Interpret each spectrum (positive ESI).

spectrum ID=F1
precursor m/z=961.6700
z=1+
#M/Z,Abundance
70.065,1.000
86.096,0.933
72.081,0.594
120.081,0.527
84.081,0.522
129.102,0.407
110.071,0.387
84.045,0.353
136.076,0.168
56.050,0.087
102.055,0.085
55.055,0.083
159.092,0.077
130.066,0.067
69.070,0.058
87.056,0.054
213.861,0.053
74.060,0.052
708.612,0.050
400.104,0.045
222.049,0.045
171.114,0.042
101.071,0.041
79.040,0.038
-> Fragments with one fitting formula: 159.092 C10H11N2+, 136.076 C8H10NO+, 130.066 C9H8N+, 129.102 C6H13N2O+, 120.081 C8H10N+, 110.071 C5H8N3+, 102.055 C4H8NO2+, 87.056 C3H7N2O+, 86.096 C5H12N+, 84.081 C5H10N+, 84.045 C4H6NO+, 74.060 C3H8NO+, 72.081 C4H10N+, 70.065 C4H8N+, 69.070 C5H9+, 56.050 C3H6N+, 55.055 C4H7+. Possible markers: 136.076 (tyrosine immonium), 120.081 (phenylalanine immonium), 110.071 (histidine immonium). Formula: undetermined. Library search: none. Elutes at 4.7 min.

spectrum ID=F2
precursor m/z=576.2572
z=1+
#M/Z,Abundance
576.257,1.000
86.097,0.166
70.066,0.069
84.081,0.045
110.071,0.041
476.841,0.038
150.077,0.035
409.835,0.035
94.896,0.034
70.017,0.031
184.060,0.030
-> Fragments with one fitting formula: 110.071 C5H8N3+, 86.097 C5H12N+, 84.081 C5H10N+, 70.066 C4H8N+. Possible markers: 110.071 (histidine immonium), 86.097 (leucine or isoleucine immonium), 84.081 (lysine or pipecolate immonium). Formula: undetermined. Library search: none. Elutes at 3.3 min.

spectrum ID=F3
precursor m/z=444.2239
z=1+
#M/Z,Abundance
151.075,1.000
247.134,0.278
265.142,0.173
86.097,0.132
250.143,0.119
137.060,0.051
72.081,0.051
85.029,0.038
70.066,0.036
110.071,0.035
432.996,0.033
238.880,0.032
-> Ion formula probably C21H34NO9+. Elutes at 3.4 min.
Ranked candidates for C21H30O9 [M+NH4]+: gamma-CEHC Glc, Cc1c(OC2OC(CO)C(O)C(O)C2O)cc2c(c1C)OC(C)(CCC(=O)O)CC2: 0.14; other: 0.86
Assigned peaks: 137.060 C8H9O2+; 151.075 C9H11O2+; 247.134 C15H19O3+; 250.143 C14H20NO3+

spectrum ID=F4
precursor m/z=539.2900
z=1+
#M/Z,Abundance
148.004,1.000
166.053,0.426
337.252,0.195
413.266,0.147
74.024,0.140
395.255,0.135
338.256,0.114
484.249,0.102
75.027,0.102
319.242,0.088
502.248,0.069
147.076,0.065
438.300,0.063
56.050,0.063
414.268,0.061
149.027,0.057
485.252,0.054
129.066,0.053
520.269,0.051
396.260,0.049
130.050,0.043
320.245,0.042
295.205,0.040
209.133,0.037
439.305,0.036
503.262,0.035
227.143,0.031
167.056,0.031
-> Fragments with one fitting formula: 147.076 C5H11N2O3+, 129.066 C5H9N2O2+, 74.024 C2H4NO2+, 56.050 C3H6N+. Formula: undetermined. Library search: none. Elutes at 4.3 min.

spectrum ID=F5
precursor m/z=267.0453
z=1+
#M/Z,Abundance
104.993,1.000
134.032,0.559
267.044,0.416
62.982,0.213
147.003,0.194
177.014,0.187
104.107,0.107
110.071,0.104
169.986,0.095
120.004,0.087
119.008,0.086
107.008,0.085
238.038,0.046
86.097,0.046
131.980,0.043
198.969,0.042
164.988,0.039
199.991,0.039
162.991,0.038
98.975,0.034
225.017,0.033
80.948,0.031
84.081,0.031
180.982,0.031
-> Mass differences fit C6H10O5 to 104.993. Formula: undetermined. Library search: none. Elutes at 0.3 min.

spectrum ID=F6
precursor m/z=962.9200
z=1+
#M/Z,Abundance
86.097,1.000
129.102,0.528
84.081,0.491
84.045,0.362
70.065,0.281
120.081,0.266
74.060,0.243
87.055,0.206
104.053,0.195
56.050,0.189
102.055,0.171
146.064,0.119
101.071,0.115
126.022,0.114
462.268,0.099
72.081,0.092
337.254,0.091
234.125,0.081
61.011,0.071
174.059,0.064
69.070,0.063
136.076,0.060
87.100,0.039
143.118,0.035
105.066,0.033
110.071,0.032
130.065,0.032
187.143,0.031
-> Fragments with one fitting formula: 136.076 C8H10NO+, 129.102 C6H13N2O+, 120.081 C8H10N+, 102.055 C4H8NO2+, 101.071 C4H9N2O+, 87.055 C3H7N2O+, 86.097 C5H12N+, 84.081 C5H10N+, 84.045 C4H6NO+, 74.060 C3H8NO+, 72.081 C4H10N+, 70.065 C4H8N+, 69.070 C5H9+, 56.050 C3H6N+. Possible markers: 120.081 (phenylalanine immonium), 86.097 (leucine or isoleucine immonium), 84.081 (lysine or pipecolate immonium). Formula: undetermined. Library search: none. Elutes at 4.1 min.

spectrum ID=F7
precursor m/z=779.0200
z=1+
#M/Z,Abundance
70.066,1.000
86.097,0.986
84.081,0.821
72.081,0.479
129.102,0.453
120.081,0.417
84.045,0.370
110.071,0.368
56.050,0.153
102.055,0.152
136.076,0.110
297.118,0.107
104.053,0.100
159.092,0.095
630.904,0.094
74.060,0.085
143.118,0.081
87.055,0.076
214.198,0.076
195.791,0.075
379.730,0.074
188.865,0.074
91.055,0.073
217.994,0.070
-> Fragments with one fitting formula: 159.092 C10H11N2+, 136.076 C8H10NO+, 129.102 C6H13N2O+, 120.081 C8H10N+, 110.071 C5H8N3+, 102.055 C4H8NO2+, 91.055 C7H7+, 87.055 C3H7N2O+, 86.097 C5H12N+, 84.081 C5H10N+, 84.045 C4H6NO+, 74.060 C3H8NO+, 72.081 C4H10N+, 70.066 C4H8N+, 56.050 C3H6N+. Possible markers: 120.081 (phenylalanine immonium), 110.071 (histidine immonium), 86.097 (leucine or isoleucine immonium). Formula: undetermined. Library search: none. Elutes at 4.9 min.

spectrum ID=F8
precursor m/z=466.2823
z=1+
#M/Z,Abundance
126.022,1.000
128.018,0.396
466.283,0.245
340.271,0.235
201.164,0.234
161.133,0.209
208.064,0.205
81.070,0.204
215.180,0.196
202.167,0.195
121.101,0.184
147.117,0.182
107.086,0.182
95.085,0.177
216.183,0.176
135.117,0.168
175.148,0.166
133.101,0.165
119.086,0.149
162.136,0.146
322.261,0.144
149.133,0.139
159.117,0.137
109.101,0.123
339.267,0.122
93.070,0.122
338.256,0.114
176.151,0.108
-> Fragments with one fitting formula: 161.133 C12H17+, 159.117 C12H15+, 149.133 C11H17+, 147.117 C11H15+, 135.117 C10H15+, 133.101 C10H13+, 121.101 C9H13+, 119.086 C9H11+, 109.101 C8H13+, 107.086 C8H11+, 95.085 C7H11+, 93.070 C7H9+, 81.070 C6H9+. Formula: undetermined. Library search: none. Elutes at 4.0 min.

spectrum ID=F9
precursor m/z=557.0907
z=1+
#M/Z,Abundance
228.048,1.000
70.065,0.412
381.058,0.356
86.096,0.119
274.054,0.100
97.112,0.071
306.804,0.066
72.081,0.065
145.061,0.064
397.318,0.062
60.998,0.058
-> Mass differences fit C6H8O6 to 381.058. Fragments with one fitting formula: 145.061 C5H9N2O3+, 86.096 C5H12N+, 72.081 C4H10N+, 70.065 C4H8N+. Possible markers: 70.065 (proline immonium). Tentative formulas, best first: C22H25N2O11S2+ (score 0.12, explains 83%). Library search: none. Elutes at 2.9 min.

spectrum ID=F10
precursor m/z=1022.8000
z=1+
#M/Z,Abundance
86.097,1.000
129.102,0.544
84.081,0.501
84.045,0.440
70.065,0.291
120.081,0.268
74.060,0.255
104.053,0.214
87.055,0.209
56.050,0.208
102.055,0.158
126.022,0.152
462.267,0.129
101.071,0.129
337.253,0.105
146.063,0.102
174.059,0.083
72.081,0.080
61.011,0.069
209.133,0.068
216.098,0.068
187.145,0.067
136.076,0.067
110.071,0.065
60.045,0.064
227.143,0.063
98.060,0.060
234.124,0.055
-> Fragments with one fitting formula: 136.076 C8H10NO+, 129.102 C6H13N2O+, 120.081 C8H10N+, 110.071 C5H8N3+, 102.055 C4H8NO2+, 101.071 C4H9N2O+, 98.060 C5H8NO+, 87.055 C3H7N2O+, 86.097 C5H12N+, 84.081 C5H10N+, 84.045 C4H6NO+, 74.060 C3H8NO+, 72.081 C4H10N+, 70.065 C4H8N+, 60.045 C2H6NO+, 56.050 C3H6N+. Possible markers: 120.081 (phenylalanine immonium), 86.097 (leucine or isoleucine immonium), 84.081 (lysine or pipecolate immonium). Formula: undetermined. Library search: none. Elutes at 4.1 min.

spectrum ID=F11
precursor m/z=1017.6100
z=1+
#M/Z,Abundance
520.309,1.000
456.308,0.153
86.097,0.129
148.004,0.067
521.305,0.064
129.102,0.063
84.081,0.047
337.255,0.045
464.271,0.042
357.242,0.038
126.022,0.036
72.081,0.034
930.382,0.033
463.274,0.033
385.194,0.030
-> Fragments with one fitting formula: 129.102 C6H13N2O+, 86.097 C5H12N+. Formula: undetermined. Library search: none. Elutes at 4.4 min.

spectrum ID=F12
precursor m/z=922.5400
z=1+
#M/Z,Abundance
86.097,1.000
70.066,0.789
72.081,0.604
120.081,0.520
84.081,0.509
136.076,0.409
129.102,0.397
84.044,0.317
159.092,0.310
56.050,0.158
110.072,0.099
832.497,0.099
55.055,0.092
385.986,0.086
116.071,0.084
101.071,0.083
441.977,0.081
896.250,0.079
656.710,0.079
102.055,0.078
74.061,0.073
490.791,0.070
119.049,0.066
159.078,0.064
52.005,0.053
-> Fragments with one fitting formula: 159.092 C10H11N2+, 136.076 C8H10NO+, 129.102 C6H13N2O+, 120.081 C8H10N+, 116.071 C5H10NO2+, 110.072 C5H8N3+, 102.055 C4H8NO2+, 101.071 C4H9N2O+, 86.097 C5H12N+, 84.081 C5H10N+, 84.044 C4H6NO+, 74.061 C3H8NO+, 72.081 C4H10N+, 70.066 C4H8N+, 56.050 C3H6N+, 55.055 C4H7+. Possible markers: 159.092 (tryptophan immonium), 136.076 (tyrosine immonium), 120.081 (phenylalanine immonium). Formula: undetermined. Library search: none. Elutes at 4.7 min.

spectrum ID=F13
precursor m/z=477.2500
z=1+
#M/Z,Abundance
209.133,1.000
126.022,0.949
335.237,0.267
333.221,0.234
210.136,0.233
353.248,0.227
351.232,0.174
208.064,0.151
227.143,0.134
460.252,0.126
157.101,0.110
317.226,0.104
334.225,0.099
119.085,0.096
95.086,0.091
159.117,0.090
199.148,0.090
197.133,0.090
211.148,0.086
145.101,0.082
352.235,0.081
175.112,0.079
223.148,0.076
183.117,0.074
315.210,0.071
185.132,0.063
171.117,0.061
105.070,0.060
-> Fragments with one fitting formula: 171.117 C13H15+, 159.117 C12H15+, 157.101 C12H13+, 145.101 C11H13+, 119.085 C9H11+, 105.070 C8H9+, 95.086 C7H11+. Tentative formulas, best first: C27H33N4O4+ (score 0.13, explains 96%). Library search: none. Elutes at 3.6 min.

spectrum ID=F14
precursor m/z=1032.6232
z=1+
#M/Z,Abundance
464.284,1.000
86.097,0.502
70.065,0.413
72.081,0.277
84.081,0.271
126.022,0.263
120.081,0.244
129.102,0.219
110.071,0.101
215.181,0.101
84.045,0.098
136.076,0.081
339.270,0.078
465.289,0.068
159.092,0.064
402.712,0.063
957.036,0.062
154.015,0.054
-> Fragments with one fitting formula: 159.092 C10H11N2+, 136.076 C8H10NO+, 129.102 C6H13N2O+, 120.081 C8H10N+, 110.071 C5H8N3+, 86.097 C5H12N+, 84.081 C5H10N+, 84.045 C4H6NO+, 72.081 C4H10N+, 70.065 C4H8N+. Possible markers: 120.081 (phenylalanine immonium), 86.097 (leucine or isoleucine immonium), 84.081 (lysine or pipecolate immonium). Formula: undetermined. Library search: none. Elutes at 4.8 min.

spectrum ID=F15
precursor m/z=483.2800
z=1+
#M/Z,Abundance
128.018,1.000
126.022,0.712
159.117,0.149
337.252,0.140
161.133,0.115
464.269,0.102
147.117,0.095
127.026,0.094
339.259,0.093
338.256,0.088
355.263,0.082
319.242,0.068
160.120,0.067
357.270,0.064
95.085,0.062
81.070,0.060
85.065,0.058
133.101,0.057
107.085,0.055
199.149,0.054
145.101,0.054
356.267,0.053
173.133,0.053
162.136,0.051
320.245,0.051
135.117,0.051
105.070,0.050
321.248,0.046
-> Fragments with one fitting formula: 173.133 C13H17+, 161.133 C12H17+, 159.117 C12H15+, 147.117 C11H15+, 145.101 C11H13+, 135.117 C10H15+, 133.101 C10H13+, 107.085 C8H11+, 95.085 C7H11+, 85.065 C5H9O+, 81.070 C6H9+. Formula: undetermined. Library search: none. Elutes at 3.8 min.

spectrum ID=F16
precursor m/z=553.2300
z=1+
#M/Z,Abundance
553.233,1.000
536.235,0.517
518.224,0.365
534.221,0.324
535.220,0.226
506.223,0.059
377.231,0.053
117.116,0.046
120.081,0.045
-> Mass differences fit H2O to 535.220. Fragments with one fitting formula: 120.081 C8H10N+. Formula: undetermined. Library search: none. Elutes at 3.9 min.

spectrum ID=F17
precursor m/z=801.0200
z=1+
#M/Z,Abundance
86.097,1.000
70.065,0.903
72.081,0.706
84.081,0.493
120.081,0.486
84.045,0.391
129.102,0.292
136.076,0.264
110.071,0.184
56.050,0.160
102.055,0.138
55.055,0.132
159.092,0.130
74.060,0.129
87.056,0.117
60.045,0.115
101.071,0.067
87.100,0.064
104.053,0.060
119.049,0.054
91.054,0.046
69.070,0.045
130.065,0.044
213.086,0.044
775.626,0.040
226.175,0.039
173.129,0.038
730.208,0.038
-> Fragments with one fitting formula: 159.092 C10H11N2+, 136.076 C8H10NO+, 129.102 C6H13N2O+, 120.081 C8H10N+, 110.071 C5H8N3+, 102.055 C4H8NO2+, 101.071 C4H9N2O+, 87.056 C3H7N2O+, 86.097 C5H12N+, 84.081 C5H10N+, 84.045 C4H6NO+, 74.060 C3H8NO+, 72.081 C4H10N+, 70.065 C4H8N+, 60.045 C2H6NO+, 56.050 C3H6N+, 55.055 C4H7+. Possible markers: 136.076 (tyrosine immonium), 120.081 (phenylalanine immonium), 110.071 (histidine immonium). Formula: undetermined. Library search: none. Elutes at 4.7 min.

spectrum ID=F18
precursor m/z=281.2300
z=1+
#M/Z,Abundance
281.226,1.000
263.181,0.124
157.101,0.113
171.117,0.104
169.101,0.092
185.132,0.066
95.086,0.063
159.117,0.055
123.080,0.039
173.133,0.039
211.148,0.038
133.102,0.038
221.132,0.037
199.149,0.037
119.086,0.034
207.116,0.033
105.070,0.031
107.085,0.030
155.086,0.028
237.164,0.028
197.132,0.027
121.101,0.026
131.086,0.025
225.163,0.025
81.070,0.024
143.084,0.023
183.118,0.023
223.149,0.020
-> Fragments with one fitting formula: 121.101 C9H13+, 107.085 C8H11+, 95.086 C7H11+, 81.070 C6H9+. Formula: undetermined. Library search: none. Elutes at 4.6 min.

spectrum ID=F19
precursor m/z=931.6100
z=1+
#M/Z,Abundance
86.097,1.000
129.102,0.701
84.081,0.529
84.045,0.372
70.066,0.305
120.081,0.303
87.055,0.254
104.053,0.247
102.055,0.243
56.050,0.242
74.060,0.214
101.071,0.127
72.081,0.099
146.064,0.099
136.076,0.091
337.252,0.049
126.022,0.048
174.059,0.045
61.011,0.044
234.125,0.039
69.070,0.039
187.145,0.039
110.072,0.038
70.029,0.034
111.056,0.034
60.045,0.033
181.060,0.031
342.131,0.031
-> Fragments with one fitting formula: 136.076 C8H10NO+, 129.102 C6H13N2O+, 120.081 C8H10N+, 102.055 C4H8NO2+, 101.071 C4H9N2O+, 87.055 C3H7N2O+, 86.097 C5H12N+, 84.081 C5H10N+, 84.045 C4H6NO+, 74.060 C3H8NO+, 72.081 C4H10N+, 70.066 C4H8N+, 56.050 C3H6N+. Possible markers: 120.081 (phenylalanine immonium), 86.097 (leucine or isoleucine immonium), 84.081 (lysine or pipecolate immonium). Formula: undetermined. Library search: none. Elutes at 4.2 min.

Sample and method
Source: Mus musculus
Instrument: Q Exactive
Material: gallbladder
Method: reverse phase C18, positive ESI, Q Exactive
Extract: methanol-water (1:1)
Data set: ABX 3D Mouse Plates 1-16
MassIVE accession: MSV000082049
